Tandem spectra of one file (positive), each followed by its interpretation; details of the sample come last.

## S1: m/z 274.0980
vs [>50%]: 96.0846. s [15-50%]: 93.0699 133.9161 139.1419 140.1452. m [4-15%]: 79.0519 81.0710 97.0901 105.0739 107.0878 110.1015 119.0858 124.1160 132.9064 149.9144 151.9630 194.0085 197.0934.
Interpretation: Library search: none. No confident formula. Fragments with one fitting formula: 119.0858 C9H11+, 93.0699 C7H9+, 81.0710 C6H9+. It comes off at 4.3 min.

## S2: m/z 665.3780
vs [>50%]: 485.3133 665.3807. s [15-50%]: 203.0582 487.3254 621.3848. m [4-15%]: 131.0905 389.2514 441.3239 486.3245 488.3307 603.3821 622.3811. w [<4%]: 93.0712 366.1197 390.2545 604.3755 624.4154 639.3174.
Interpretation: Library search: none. No confident formula. Precursor loses C6H12O6 to 485.3133. Fragments with one fitting formula: 93.0712 C7H9+. It comes off at 3.1 min.

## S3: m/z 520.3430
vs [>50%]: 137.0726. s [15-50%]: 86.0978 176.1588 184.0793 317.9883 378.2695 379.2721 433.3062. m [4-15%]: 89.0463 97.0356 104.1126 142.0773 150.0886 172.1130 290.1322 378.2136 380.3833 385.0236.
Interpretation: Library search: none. No confident formula. Fragments with one fitting formula: 172.1130 C12H14N+, 86.0978 C5H12N+. Commonly read as 86.0978 (leucine or isoleucine immonium), though other structures fit. It comes off at 4.4 min.

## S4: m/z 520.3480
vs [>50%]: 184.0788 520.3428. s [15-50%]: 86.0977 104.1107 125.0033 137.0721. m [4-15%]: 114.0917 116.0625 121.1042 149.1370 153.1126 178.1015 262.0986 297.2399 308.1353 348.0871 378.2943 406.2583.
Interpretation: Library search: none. No confident formula. Fragments with one fitting formula: 137.0721 C7H9N2O+, 86.0977 C5H12N+. Commonly read as 86.0977 (leucine or isoleucine immonium), though other structures fit. It comes off at 4.1 min.

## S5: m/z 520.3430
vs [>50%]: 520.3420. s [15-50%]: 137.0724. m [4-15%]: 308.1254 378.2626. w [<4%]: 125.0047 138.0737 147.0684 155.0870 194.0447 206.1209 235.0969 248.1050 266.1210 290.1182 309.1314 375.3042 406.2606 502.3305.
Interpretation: Best ion formula, uncertain: C26H51NO7P+. A better scan would help confirm this. It comes off at 4.3 min.

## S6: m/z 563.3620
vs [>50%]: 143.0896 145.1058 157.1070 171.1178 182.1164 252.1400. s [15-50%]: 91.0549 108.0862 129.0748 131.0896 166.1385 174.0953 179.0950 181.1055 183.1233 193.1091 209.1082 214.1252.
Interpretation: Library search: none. No confident formula. Fragments with one fitting formula: 171.1178 C13H15+, 91.0549 C7H7+. Commonly read as 91.0549 (benzyl or tropylium), though other structures fit. It comes off at 3.2 min.

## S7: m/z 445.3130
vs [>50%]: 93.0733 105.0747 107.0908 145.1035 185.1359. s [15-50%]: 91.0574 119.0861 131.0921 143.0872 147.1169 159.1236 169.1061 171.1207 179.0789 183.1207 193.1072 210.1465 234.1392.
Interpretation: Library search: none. No confident formula. Fragments with one fitting formula: 143.0872 C11H11+, 119.0861 C9H11+. It comes off at 3.9 min.

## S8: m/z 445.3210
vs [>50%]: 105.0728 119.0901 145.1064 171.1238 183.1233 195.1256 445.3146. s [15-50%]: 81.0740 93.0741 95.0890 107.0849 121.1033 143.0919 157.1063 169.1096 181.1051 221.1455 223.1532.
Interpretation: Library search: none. No confident formula. Fragments with one fitting formula: 169.1096 C7H13N4O+. It comes off at 4.5 min.

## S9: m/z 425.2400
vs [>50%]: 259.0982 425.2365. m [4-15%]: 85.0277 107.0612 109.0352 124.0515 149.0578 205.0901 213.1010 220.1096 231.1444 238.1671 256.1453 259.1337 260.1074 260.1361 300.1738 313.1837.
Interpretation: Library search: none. No confident formula. Fragments with one fitting formula: 124.0515 C5H6N3O+, 107.0612 C6H7N2+. It comes off at 3.2 min.

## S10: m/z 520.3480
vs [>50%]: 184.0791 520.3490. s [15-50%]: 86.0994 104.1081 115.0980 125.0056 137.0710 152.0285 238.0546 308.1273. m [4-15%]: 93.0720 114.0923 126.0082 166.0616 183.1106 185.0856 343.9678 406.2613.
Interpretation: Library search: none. No confident formula. Fragments with one fitting formula: 115.0980 C4H11N4+, 114.0923 C6H12NO+, 104.1081 C5H14NO+. Commonly read as 104.1081 (choline), though other structures fit. It comes off at 4.2 min.

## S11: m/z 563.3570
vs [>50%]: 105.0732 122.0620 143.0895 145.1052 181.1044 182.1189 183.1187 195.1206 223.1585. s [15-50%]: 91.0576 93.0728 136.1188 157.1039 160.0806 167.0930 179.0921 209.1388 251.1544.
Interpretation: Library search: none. No confident formula. It comes off at 3.1 min.

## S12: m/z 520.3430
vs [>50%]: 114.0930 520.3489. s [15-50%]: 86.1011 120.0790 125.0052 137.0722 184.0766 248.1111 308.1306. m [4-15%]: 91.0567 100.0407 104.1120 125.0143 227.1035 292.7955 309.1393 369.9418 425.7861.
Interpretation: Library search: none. No confident formula. Fragments with one fitting formula: 137.0722 C7H9N2O+, 100.0407 C4H6NO2+. It comes off at 4.2 min.

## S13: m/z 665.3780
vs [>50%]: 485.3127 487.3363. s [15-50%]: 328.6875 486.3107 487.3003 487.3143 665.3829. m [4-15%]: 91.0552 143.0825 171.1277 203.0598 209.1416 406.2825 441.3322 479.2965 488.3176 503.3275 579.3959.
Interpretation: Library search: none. No confident formula. Precursor loses C6H12O6 to 485.3127. Fragments with one fitting formula: 143.0825 C6H11N2O2+, 91.0552 C7H7+. It comes off at 3.7 min.

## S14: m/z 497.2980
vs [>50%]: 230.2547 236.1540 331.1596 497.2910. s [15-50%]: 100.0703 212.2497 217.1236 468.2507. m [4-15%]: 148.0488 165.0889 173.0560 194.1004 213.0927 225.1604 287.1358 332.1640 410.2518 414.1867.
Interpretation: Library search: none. No confident formula. It comes off at 3.8 min.

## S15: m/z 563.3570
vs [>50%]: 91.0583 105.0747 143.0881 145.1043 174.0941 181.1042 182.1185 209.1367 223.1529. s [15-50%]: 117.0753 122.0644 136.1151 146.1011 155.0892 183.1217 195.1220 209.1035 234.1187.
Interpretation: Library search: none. No confident formula. It comes off at 3.1 min.

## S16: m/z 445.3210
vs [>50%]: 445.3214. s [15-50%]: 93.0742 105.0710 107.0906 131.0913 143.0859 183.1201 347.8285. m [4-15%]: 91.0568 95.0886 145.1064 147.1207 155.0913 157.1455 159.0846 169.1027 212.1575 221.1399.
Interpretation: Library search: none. No confident formula. Fragments with one fitting formula: 169.1027 C13H13+, 157.1455 C7H17N4+, 143.0859 C11H11+, 105.0710 C8H9+. It comes off at 4.6 min.

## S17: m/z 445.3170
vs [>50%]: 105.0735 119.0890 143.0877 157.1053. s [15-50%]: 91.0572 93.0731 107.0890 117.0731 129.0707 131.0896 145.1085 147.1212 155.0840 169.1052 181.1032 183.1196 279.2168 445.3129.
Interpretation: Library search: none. Candidate ion formulas, none certain: C28H45O2S+, score 0.62. Under C28H45O2S+: assigned ions: 279.2168 C18H31S+, 181.1032 C14H13+, 169.1052 C10H17S+, 157.1053 C9H17S+, 147.1212 C8H19S+, 131.0896 C7H15S+, 129.0707 C10H9+, 119.0890 C6H15S+, 117.0731 C6H13S+, 105.0735 C5H13S+. It comes off at 3.8 min.

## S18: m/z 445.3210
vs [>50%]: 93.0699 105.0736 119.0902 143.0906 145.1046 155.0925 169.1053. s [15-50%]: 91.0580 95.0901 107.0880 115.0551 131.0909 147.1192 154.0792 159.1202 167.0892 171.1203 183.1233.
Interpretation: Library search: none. No confident formula. Fragments with one fitting formula: 115.0551 C9H7+, 93.0699 C7H9+. It comes off at 3.6 min.

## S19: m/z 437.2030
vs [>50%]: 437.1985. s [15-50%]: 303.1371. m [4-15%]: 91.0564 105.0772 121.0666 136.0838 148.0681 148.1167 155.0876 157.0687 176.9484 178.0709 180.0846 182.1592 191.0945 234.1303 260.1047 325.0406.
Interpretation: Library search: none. No confident formula. It comes off at 3.6 min.

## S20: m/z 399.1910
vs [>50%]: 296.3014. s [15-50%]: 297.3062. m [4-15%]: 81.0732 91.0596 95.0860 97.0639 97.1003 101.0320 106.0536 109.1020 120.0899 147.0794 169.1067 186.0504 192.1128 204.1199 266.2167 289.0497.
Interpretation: Best ion formula, uncertain: C17H27N4O7+. This spectrum alone may not be enough to confirm it. Some main peaks are unassigned, so the spectrum may be mixed. It comes off at 4.1 min.

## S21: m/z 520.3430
vs [>50%]: 137.0735 520.3456 [C26H51NO7P+ precursor]. s [15-50%]: 308.1330. m [4-15%]: 147.0502 184.0841. w [<4%]: 104.1098 105.1158 116.0613 152.0424 194.0418 203.1452 [C14H19O+] 225.1651 [C17H21+] 249.0822 254.1358 266.1263 290.1147 378.2559 406.2678.
Interpretation: Best ion formula, uncertain: C26H51NO7P+. A better scan would help confirm this. It comes off at 4.3 min.

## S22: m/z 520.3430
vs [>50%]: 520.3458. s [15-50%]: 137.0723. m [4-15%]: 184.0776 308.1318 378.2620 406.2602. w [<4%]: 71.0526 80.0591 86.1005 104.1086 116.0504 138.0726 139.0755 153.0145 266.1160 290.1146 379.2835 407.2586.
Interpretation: Best ion formula, uncertain: C26H51NO7P+. A better scan would help confirm this. It comes off at 4.3 min.

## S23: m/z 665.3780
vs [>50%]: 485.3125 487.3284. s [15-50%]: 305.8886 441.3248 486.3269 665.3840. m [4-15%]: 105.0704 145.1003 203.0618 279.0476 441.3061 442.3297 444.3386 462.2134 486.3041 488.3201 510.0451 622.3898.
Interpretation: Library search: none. No confident formula. Precursor loses C6H12O6 to 485.3125. Fragments with one fitting formula: 105.0704 C8H9+. It comes off at 3.6 min.

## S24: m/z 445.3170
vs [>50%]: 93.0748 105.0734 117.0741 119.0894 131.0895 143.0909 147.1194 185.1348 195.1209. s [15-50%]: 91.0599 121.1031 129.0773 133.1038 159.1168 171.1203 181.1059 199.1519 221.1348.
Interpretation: Best ion formula, uncertain: C28H45O2S+. It comes off at 3.8 min.

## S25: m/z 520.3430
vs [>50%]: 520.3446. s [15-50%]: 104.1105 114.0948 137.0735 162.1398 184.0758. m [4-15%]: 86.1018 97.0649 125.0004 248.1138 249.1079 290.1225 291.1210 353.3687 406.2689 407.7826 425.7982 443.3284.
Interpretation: C26H51NO7P+; most likely C26H50NO7P as [M+H]+. No structure assigned. It comes off at 4.2 min.

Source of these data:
Source: Bacillus velezensis and Gaeumannomyces graminis
MS platform: Xevo G2 Q-Tof
Preparation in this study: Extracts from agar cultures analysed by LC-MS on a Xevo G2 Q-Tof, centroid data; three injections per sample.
Setting: interaction zone
Treatment: co-culture with G. graminis
Data set: Cocultivos B. velezensis contra patogenos B. glumae, G. graminis y R. solani
